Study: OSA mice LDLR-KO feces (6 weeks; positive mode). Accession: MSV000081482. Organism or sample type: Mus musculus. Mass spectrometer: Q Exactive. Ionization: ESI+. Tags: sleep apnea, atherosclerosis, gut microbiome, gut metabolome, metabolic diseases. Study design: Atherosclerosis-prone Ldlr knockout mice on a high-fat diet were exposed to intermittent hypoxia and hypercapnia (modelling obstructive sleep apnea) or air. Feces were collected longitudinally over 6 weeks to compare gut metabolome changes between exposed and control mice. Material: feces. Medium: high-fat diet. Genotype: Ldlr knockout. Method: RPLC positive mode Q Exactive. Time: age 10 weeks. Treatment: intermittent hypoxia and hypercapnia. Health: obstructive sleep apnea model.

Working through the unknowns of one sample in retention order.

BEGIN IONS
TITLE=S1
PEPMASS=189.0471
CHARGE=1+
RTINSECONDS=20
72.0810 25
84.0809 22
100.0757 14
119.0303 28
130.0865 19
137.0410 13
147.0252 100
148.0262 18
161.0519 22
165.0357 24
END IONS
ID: Mass differences fit CO to 161.0519. No formula scored well. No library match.

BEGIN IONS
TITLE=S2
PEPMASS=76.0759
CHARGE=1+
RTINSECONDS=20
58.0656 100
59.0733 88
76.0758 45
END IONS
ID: [M+H]+ of C3H9NO, probably Trimethylamine N-oxide, C[N+](C)(C)[O-]. Likely class: Organonitrogen compounds. Estimated probability 0.79.
Peak assignments: 76.0758: C3H10NO+ (precursor); 58.0656: C3H8N+ (H2O lost)
Possible structures for C3H9NO [M+H]+ (probability): Trimethylamine N-oxide, C[N+](C)(C)[O-] (79%); other (21%)

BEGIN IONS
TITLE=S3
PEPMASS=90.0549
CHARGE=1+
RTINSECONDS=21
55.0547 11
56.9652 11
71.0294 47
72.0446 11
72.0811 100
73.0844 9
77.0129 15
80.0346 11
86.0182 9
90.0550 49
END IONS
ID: Ion C3H8NO2+, likely [M+H]+ of C3H7NO2; structure open. Some main peaks are unassigned, so the spectrum may be mixed.

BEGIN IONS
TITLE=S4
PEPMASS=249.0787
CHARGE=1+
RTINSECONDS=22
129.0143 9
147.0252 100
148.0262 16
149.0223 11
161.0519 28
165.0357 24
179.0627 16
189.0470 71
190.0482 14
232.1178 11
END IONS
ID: Candidate ion formulas, none certain: C11H10FN4O2+ (score 0.20, explains 84%). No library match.

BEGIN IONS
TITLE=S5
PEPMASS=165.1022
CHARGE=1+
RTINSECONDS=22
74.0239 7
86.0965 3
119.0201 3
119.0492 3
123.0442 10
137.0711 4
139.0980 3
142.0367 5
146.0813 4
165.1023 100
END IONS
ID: Ion formula probably C9H13N2O+. The call may need more than this one scan.

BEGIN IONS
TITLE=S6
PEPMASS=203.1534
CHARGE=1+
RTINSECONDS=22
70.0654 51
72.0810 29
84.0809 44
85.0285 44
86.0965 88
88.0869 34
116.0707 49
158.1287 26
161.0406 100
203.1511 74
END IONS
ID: Low-mass fragments fit 86.0965 C5H12N+, 84.0809 C5H10N+, 72.0810 C4H10N+, 70.0654 C4H8N+. Often a marker: 86.0965 (leucine or isoleucine immonium), 84.0809 (lysine or pipecolate immonium), 70.0654 (proline immonium); isomers are possible. No formula scored well. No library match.

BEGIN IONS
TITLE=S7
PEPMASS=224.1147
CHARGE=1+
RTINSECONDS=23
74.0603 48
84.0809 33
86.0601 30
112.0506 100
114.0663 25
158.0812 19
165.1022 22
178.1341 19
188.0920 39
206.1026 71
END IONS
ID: Ion C8H18NO6+, likely [M+H]+ of C8H17NO6; structure open. Likely class: Organooxygen compounds. Estimated probability 0.94.
Peak assignments: 206.1026: C8H16NO5+ (H2O lost); 188.0920: C8H14NO4+ (2 H2O lost); 158.0812: C7H12NO3+ (CH6O3 lost); 86.0601: C4H8NO+; 84.0809: C5H10N+; 74.0603: C3H8NO+
Possible structures for C8H17NO6 [M+H]+ (probability): O=CC(NCCO)C(O)C(O)C(O)CO (in silico) (9%); 3-(2-hydroxyethylamino)-6-(hydroxymethyl)oxane-2,4,5-triol, OCCNC1C(O)OC(CO)C(O)C1O (3%); other (88%)

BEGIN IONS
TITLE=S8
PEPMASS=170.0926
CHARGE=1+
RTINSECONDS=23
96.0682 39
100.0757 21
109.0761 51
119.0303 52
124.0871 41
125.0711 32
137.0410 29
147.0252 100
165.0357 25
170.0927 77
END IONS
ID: Ion C7H12N3O2+, likely [M+H]+ of C7H11N3O2; structure open.

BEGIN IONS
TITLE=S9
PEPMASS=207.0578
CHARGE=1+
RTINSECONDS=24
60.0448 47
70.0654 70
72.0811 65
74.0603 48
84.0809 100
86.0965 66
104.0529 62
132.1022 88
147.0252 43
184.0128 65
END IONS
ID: No formula scored well. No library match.

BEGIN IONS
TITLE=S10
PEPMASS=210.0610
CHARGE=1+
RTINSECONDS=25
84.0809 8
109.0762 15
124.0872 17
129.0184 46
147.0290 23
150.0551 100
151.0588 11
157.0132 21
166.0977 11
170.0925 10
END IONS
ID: Ion formula probably C6H12NO7+. Some main peaks are unassigned, so the spectrum may be mixed.

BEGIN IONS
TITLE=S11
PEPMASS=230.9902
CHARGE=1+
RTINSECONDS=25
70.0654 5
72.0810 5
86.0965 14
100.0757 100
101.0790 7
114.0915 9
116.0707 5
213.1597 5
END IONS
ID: No formula scored well. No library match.

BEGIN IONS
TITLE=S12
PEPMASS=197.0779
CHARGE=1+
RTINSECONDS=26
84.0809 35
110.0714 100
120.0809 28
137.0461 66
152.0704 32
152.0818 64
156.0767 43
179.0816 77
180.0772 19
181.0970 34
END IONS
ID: No formula scored well. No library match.

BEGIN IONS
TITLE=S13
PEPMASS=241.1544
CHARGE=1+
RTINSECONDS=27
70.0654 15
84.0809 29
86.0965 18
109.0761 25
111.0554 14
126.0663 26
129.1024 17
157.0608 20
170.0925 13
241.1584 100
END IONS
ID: Low-mass fragments fit 111.0554 C5H7N2O+, 109.0761 C6H9N2+, 86.0965 C5H12N+, 84.0809 C5H10N+, 70.0654 C4H8N+. Often a marker: 86.0965 (leucine or isoleucine immonium), 84.0809 (lysine or pipecolate immonium), 70.0654 (proline immonium); isomers are possible. No formula scored well. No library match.

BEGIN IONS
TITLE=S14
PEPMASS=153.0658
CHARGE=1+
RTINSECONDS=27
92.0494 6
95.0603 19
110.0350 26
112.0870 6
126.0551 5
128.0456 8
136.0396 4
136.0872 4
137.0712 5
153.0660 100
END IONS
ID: Ion C7H9N2O2+, likely [M+H]+ of C7H8N2O2; structure open.

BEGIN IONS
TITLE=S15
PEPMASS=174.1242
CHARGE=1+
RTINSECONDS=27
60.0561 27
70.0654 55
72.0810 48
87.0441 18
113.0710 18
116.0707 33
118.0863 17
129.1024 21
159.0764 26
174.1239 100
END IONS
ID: Ion C7H16N3O2+, likely [M+H]+ of C7H15N3O2; structure open. Estimated probability 0.86.
Peak assignments: 174.1239: C7H16N3O2+ (precursor); 129.1024: C6H13N2O+ (CH3NO lost); 118.0863: C5H12NO2+ (C2H4N2 lost); 116.0707: C5H10NO2+ (C2H6N2 lost); 113.0710: C5H9N2O+ (C2H7NO lost); 87.0441: C4H7O2+ (C3H9N3 lost); 72.0810: C4H10N+; 70.0654: C4H8N+

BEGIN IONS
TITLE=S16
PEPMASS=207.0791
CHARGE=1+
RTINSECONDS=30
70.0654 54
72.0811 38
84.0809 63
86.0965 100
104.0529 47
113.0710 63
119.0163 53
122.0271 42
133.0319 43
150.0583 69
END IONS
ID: Likely Glycylmethionine, CSCCC(NC(=O)CN)C(=O)O or a close isomer (C7H14N2O3S, [M+H]+). Likely class: Carboxylic acids and derivatives. Estimated probability 0.80.
Peak assignments: 150.0583: C5H12NO2S+ (C2H3NO lost); 133.0319: C5H9O2S+ (C2H6N2O lost); 122.0271: C3H8NO2S+ (C4H7NO lost); 119.0163: C4H7O2S+ (C3H8N2O lost); 113.0710: C5H9N2O+ (C2H6O2S lost); 104.0529: C4H10NS+; 86.0965: C5H12N+; 84.0809: C5H10N+; 72.0811: C4H10N+; 70.0654: C4H8N+
Possible structures for C7H14N2O3S [M+H]+ (probability): Glycylmethionine, CSCCC(NC(=O)CN)C(=O)O (80%); other (20%)

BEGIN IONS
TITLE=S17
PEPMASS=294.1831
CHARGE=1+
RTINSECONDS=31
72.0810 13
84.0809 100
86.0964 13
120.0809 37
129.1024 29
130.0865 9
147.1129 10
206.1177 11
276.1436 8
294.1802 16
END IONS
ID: [M+H]+ of C15H23N3O3; a weak lead is Lysylphenylalanine, NCCCCC(N)C(=O)NC(Cc1ccccc1)C(=O)O or something close to it. Likely class: Carboxylic acids and derivatives. Estimated probability 0.60.
Peak assignments: 294.1802: C15H24N3O3+ (precursor); 206.1177: C12H16NO2+ (C3H8N2O lost); 147.1129: C6H15N2O2+; 130.0865: C6H12NO2+; 129.1024: C6H13N2O+; 120.0809: C8H10N+; 86.0964: C5H12N+; 84.0809: C5H10N+; 72.0810: C4H10N+
Possible structures for C15H23N3O3 [M+H]+ (probability): Lysylphenylalanine, NCCCCC(N)C(=O)NC(Cc1ccccc1)C(=O)O (60%); phenylalanyllysine, NCCCCC(NC(=O)C(N)Cc1ccccc1)C(=O)O (8%); other (32%)

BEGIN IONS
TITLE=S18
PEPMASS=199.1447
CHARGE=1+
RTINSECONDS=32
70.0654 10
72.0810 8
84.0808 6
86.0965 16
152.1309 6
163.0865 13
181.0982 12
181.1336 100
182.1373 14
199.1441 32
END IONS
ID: Ion C10H19N2O2+, likely [M+H]+ of C10H18N2O2; structure open. Estimated probability 0.83.
Peak assignments: 199.1441: C10H19N2O2+ (precursor); 181.1336: C10H17N2O+ (H2O lost); 86.0965: C5H12N+; 84.0808: C5H10N+; 72.0810: C4H10N+; 70.0654: C4H8N+

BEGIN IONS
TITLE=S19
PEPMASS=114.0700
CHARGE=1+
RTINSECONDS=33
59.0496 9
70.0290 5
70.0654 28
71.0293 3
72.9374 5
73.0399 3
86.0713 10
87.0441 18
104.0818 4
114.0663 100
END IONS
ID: No formula scored well. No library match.

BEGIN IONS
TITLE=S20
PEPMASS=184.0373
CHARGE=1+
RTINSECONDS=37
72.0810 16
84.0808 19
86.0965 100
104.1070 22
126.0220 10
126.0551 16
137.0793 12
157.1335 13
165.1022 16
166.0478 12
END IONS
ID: Composition C6H11KNO3+; not identified further. Another ion of the same compound would help confirm this. Some main peaks are unassigned, so the spectrum may be mixed.

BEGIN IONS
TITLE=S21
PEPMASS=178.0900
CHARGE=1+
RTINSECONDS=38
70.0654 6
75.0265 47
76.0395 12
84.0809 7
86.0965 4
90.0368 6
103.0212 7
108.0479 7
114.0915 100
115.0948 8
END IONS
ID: Ion formula probably C7H16NO2S+. Estimated probability 0.79.
Peak assignments: 114.0915: C6H12NO+ (CH4OS lost); 108.0479: C3H10NOS+ (C4H6O lost); 103.0212: C4H7OS+ (C3H9NO lost); 90.0368: C3H8NS+ (C4H8O2 lost); 86.0965: C5H12N+ (C2H4O2S lost); 84.0809: C5H10N+ (C2H6O2S lost); 76.0395: C2H6NO2+; 75.0265: C3H7S+; 70.0654: C4H8N+

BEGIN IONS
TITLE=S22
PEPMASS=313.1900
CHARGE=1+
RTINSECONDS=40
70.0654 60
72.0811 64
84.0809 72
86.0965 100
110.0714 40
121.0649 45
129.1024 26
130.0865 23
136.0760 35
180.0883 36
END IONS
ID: Candidate ion formulas, none certain: C19H25N2O2+ (score 0.59, explains 90%). If right, neutral C19H24N2O2, [M+H]+. If C19H25N2O2+: main product ions: 136.0760 C8H10NO+, 130.0865 C6H12NO2+, 129.1024 C6H13N2O+, 121.0649 C8H9O+, 86.0965 C5H12N+, 84.0809 C5H10N+, 72.0811 C4H10N+, 70.0654 C4H8N+. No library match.

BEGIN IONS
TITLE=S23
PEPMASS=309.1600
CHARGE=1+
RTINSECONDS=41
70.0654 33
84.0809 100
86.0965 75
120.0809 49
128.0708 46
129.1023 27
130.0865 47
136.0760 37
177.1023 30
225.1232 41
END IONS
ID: Low-mass fragments fit 120.0809 C8H10N+, 86.0965 C5H12N+, 84.0809 C5H10N+, 70.0654 C4H8N+. Often a marker: 120.0809 (phenylalanine immonium), 86.0965 (leucine or isoleucine immonium), 84.0809 (lysine or pipecolate immonium); isomers are possible. Candidate ion formulas, none certain: C19H21N2O2+ (score 0.31, explains 67%). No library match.

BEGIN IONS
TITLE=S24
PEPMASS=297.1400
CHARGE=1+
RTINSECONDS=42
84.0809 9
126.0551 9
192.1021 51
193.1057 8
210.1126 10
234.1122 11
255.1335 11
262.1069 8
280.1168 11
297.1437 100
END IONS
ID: Low-mass fragments fit 84.0809 C5H10N+. Often a marker: 84.0809 (lysine or pipecolate immonium); isomers are possible. Candidate ion formulas, none certain: C12H22N2NaO5+ (score 0.30, explains 91%). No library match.

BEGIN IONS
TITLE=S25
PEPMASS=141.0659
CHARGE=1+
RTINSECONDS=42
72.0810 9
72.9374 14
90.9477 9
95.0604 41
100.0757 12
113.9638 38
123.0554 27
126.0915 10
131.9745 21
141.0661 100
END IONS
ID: Ion C6H9N2O2+, likely [M+H]+ of C6H8N2O2; structure open.

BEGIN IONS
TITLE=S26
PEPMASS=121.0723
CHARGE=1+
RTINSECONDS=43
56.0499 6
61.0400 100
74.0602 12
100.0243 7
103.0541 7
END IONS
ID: Ion formula probably C2H9N4O2+. The call may need more than this one scan. Estimated probability 0.65.

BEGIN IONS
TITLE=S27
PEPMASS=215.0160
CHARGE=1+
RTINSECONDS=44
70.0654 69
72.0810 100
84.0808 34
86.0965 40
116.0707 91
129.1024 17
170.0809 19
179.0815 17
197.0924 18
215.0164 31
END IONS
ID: No formula scored well. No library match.

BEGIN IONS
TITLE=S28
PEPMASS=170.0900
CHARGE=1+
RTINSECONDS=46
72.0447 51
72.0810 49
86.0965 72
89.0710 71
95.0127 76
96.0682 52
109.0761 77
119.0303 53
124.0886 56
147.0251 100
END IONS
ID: Ion C7H12N3O2+, likely [M+H]+ of C7H11N3O2; structure open. Estimated probability 0.81.
Peak assignments: 109.0761: C6H9N2+ (CH3NO2 lost); 95.0127: C5H3O2+ (C2H9N3 lost); 89.0710: C3H9N2O+ (C4H3NO lost); 86.0965: C5H12N+ (C2N2O2 lost); 72.0810: C4H10N+ (C3H2N2O2 lost); 72.0447: C3H6NO+ (C4H6N2O lost)
Possible structures for C7H11N3O2 [M+H]+ (probability): 1-Methyl-L-histidine, Cn1cnc(CC(N)C(=O)O)c1 (5%); Ipronidazole, CC(C)c1ncc([N+](=O)[O-])n1C (3%); 3-methylhistidine, Cn1cncc1CC(N)C(=O)O (3%); other (89%)

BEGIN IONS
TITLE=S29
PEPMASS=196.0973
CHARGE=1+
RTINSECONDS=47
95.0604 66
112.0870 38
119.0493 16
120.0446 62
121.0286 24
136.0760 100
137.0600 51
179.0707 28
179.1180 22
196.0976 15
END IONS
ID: [M+H]+ of C10H13NO3; a weak lead is Tyrosine methyl ester, COC(=O)C(N)Cc1ccc(O)cc1 or something close to it. Estimated probability 0.55.
Peak assignments: 196.0976: C10H14NO3+ (precursor); 179.0707: C10H11O3+ (NH3 lost); 137.0600: C8H9O2+ (C2H5NO lost); 136.0760: C8H10NO+ (C2H4O2 lost); 121.0286: C7H5O2+ (C3H9NO lost); 120.0446: C7H6NO+ (C3H8O2 lost); 119.0493: C8H7O+ (C2H7NO2 lost)
Possible structures for C10H13NO3 [M+H]+ (probability): Tyrosine methyl ester, COC(=O)C(N)Cc1ccc(O)cc1 (43%); other (57%)

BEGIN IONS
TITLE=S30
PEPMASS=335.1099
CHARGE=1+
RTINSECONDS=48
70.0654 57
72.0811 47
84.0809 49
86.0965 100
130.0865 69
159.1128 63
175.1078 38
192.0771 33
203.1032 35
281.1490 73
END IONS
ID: Low-mass fragments fit 86.0965 C5H12N+, 84.0809 C5H10N+, 72.0811 C4H10N+, 70.0654 C4H8N+. Often a marker: 86.0965 (leucine or isoleucine immonium), 84.0809 (lysine or pipecolate immonium), 70.0654 (proline immonium); isomers are possible. No formula scored well. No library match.

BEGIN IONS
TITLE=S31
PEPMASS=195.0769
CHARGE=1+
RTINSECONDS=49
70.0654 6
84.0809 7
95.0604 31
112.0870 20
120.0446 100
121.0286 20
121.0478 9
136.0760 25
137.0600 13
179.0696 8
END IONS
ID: Tentatively 4-Aminohippuric acid, Nc1ccc(C(=O)NCC(=O)O)cc1 (C9H10N2O3, [M+H]+). Estimated probability 0.56.
Peak assignments: 137.0600: C8H9O2+ (CH2N2O lost); 136.0760: C8H10NO+ (CHNO2 lost); 121.0286: C7H5O2+ (C2H6N2O lost); 120.0446: C7H6NO+ (C2H5NO2 lost); 95.0604: C5H7N2+; 70.0654: C4H8N+
Possible structures for C9H10N2O3 [M+H]+ (probability): 4-Aminohippuric acid, Nc1ccc(C(=O)NCC(=O)O)cc1 (56%); 4-pyridylacetylglycine, O=C(O)CNC(=O)Cc1ccncc1 (4%); other (40%)

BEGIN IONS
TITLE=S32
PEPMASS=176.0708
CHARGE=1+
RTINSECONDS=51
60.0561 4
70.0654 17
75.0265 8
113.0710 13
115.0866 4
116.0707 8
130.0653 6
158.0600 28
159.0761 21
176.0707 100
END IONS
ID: Ion C10H10NO2+, likely [M+H]+ of C10H9NO2; structure open.

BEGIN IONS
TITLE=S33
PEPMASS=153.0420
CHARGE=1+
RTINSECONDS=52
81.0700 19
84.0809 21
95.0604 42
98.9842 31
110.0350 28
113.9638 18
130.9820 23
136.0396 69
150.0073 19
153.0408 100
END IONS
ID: No formula scored well. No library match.

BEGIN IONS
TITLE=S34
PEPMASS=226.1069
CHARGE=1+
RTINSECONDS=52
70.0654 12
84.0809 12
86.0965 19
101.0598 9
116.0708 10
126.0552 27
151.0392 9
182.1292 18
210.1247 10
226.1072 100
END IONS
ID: Ion C11H16NO4+, likely [M+H]+ of C11H15NO4; structure open. Estimated probability 0.82.
Peak assignments: 226.1072: C11H16NO4+ (precursor); 151.0392: C8H7O3+ (C3H9NO lost); 126.0552: C6H8NO2+; 116.0708: C5H10NO2+; 101.0598: C5H9O2+; 86.0965: C5H12N+; 84.0809: C5H10N+; 70.0654: C4H8N+
